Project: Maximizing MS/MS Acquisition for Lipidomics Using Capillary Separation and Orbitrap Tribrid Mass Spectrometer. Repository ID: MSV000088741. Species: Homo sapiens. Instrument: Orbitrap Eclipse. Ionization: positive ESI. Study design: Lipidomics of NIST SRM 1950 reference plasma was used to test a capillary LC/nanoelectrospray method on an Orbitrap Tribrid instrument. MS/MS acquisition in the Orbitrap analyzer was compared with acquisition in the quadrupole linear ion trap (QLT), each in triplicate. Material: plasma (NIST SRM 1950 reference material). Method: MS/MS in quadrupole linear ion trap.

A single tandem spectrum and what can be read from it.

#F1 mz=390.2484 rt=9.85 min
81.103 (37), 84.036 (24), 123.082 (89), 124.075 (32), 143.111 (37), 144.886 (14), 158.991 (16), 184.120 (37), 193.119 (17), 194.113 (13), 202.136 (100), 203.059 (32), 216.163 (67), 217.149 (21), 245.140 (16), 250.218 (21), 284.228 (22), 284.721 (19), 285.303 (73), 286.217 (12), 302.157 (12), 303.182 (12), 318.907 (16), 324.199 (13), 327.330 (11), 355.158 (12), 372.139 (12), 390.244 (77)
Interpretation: Unassigned.
